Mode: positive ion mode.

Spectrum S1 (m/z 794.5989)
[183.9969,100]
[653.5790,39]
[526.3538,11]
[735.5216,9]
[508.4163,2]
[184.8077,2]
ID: Ion formula probably C46H85NO7P+. A better scan would help confirm this. Much of the strong signal is not assigned to this ion. Elutes at 2877 s.

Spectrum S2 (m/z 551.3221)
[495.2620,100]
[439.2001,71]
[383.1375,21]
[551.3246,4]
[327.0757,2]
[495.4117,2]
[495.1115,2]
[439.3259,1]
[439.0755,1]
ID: [M+H]+ of C34H47O4P; a weak lead is bis(2,4-ditert-butylphenyl) phenyl phosphate, CC(C)(C)c1ccc(OP(=O)(Oc2ccccc2)Oc2ccc(C(C)(C)C)cc2C(C)(C)C)c(C(C)(C)C)c1 or something close to it. Likely class: Organic phosphoric acids and derivatives. Elutes at 2838 s.
Structure candidates for C34H47O4P [M+H]+, most likely first: bis(2,4-ditert-butylphenyl) phenyl phosphate, CC(C)(C)c1ccc(OP(=O)(Oc2ccccc2)Oc2ccc(C(C)(C)C)cc2C(C)(C)C)c(C(C)(C)C)c1: 0.34 | something else: 0.66
Annotated peaks: m/z 551.3246 precursor | m/z 495.2620 C30H40O4P+ (C4H8 lost) | m/z 439.2001 C26H32O4P+ | m/z 383.1375 C22H24O4P+

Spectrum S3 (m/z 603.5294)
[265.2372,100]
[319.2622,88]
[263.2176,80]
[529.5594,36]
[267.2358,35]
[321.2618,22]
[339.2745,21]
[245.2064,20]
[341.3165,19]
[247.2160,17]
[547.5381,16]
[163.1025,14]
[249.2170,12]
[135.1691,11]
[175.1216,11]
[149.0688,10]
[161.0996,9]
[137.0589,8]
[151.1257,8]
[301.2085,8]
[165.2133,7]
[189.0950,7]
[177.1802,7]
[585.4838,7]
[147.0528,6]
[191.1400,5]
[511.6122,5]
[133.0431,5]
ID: Ion formula probably C39H71O4+. Elutes at 2818 s.

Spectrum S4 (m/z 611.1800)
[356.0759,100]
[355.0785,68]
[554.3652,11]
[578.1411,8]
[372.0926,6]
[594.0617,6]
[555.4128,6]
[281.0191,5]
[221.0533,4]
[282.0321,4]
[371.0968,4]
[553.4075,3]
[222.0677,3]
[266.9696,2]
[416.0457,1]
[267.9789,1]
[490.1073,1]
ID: Likely siloxane background ion. A better scan would help confirm this. Elutes at 2905 s.

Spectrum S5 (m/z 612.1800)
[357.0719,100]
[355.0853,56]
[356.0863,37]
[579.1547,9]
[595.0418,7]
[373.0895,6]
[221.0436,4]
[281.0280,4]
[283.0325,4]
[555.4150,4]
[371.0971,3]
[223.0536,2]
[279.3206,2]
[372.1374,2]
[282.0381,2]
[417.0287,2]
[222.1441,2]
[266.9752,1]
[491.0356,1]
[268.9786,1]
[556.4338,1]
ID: Likely siloxane background ion. A better scan would help confirm this. Elutes at 2844 s.

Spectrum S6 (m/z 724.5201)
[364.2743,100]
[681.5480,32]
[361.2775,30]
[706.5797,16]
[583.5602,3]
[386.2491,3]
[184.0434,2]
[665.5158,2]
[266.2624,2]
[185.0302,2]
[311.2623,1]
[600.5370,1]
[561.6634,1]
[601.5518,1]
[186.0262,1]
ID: Ion C41H75NO7P+, likely [M+H]+ of C41H74NO7P; structure open. Likely class: Glycerophospholipids. A better scan would help confirm this. Elutes at 2898 s.

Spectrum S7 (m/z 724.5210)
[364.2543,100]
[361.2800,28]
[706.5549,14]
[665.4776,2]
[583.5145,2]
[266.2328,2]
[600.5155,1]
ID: Ion formula probably C41H75NO7P+. Elutes at 2836 s.

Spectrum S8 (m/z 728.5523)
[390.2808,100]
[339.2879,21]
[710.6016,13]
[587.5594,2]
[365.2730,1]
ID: Composition C41H79NO7P+; not identified further. Elutes at 2890 s.

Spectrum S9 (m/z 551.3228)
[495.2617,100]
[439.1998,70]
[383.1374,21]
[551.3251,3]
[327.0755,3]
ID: Ion C34H48O4P+, likely [M+H]+ of C34H47O4P; structure open. Elutes at 2904 s.
Structure candidates for C34H47O4P [M+H]+, most likely first: bis(2,4-ditert-butylphenyl) phenyl phosphate, CC(C)(C)c1ccc(OP(=O)(Oc2ccccc2)Oc2ccc(C(C)(C)C)cc2C(C)(C)C)c(C(C)(C)C)c1: 0.14 | CC(C)(C)c1ccc(OP(=O)(Oc2ccc(C(C)(C)C)cc2)Oc2ccc(C(C)(C)C)cc2C(C)(C)C)cc1 (in silico): 0.03 | something else: 0.83
Annotated peaks: m/z 551.3251 precursor | m/z 495.2617 C30H40O4P+ (C4H8 lost) | m/z 439.1998 C26H32O4P+ | m/z 383.1374 C22H24O4P+

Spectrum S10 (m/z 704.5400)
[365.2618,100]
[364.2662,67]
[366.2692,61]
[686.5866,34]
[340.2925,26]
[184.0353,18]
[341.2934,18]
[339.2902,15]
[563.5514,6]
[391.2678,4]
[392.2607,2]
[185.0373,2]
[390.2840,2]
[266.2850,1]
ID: Ion formula probably C42H74NO7+. A better scan would help confirm this. Much of the strong signal is not assigned to this ion. Elutes at 2902 s.

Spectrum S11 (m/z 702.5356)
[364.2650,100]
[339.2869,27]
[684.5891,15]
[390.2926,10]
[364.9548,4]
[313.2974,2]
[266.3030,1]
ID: Ion formula probably C39H77NO7P+. Elutes at 2879 s.

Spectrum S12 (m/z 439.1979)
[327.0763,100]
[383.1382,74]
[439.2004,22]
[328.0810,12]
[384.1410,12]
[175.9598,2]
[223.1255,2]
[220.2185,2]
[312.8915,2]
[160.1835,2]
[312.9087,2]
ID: Ion C26H32O4P+, likely [M+H]+ of C26H31O4P; structure open. Elutes at 2848 s.
Structure candidates for C26H31O4P [M+H]+, most likely first: bis(4-tert-butylphenyl) phenyl phosphate, CC(C)(C)c1ccc(OP(=O)(Oc2ccccc2)Oc2ccc(C(C)(C)C)cc2)cc1: 0.30 | bis(2-tert-butylphenyl) phenyl phosphate, CC(C)(C)c1ccccc1OP(=O)(Oc1ccccc1)Oc1ccccc1C(C)(C)C: 0.12 | (2,4-ditert-butylphenyl) diphenyl phosphate, CC(C)(C)c1ccc(OP(=O)(Oc2ccccc2)Oc2ccccc2)c(C(C)(C)C)c1: 0.03 | something else: 0.55
Annotated peaks: m/z 439.2004 precursor | m/z 383.1382 C22H24O4P+ (C4H8 lost) | m/z 327.0763 C18H16O4P+

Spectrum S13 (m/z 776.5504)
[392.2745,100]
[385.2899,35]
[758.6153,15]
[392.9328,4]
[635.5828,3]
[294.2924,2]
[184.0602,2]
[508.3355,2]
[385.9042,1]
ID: Composition C45H79NO7P+; not identified further. A better scan would help confirm this. Elutes at 2866 s.

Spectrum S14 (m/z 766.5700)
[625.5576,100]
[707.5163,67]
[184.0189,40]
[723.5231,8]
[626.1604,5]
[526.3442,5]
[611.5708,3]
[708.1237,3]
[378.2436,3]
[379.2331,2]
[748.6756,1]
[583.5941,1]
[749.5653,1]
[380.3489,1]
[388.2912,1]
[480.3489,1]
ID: Ion formula probably C44H81NO7P+. A better scan would help confirm this. Elutes at 2851 s.

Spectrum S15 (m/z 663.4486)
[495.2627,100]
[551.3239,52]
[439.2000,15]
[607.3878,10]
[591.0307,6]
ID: Likely Tris(2,4-di-tert-butylphenyl)phosphate, CC(C)(C)c1ccc(OP(=O)(Oc2ccc(C(C)(C)C)cc2C(C)(C)C)Oc2ccc(C(C)(C)C)cc2C(C)(C)C)c(C(C)(C)C)c1 or a close isomer (C42H63O4P, [M+H]+). Elutes at 2816 s.
Structure candidates for C42H63O4P [M+H]+, most likely first: Tris(2,4-di-tert-butylphenyl)phosphate, CC(C)(C)c1ccc(OP(=O)(Oc2ccc(C(C)(C)C)cc2C(C)(C)C)Oc2ccc(C(C)(C)C)cc2C(C)(C)C)c(C(C)(C)C)c1: 0.40 | tris(3,5-ditert-butylphenyl) phosphate, CC(C)(C)c1cc(OP(=O)(Oc2cc(C(C)(C)C)cc(C(C)(C)C)c2)Oc2cc(C(C)(C)C)cc(C(C)(C)C)c2)cc(C(C)(C)C)c1: 0.04 | something else: 0.56
Annotated peaks: m/z 607.3878 C38H56O4P+ (C4H8 lost) | m/z 551.3239 C34H48O4P+ | m/z 495.2627 C30H40O4P+ | m/z 439.2000 C26H32O4P+

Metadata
Source: Homo sapiens
MS platform: LTQ Orbitrap Velos
Preparation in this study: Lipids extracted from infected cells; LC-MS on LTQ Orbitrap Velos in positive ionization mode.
Strain: 2B4
Dose: MOI 5
Method: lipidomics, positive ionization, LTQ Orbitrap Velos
Material: cells
Time: 24 h post-infection
Treatment: icSARS-CoV infection
Study: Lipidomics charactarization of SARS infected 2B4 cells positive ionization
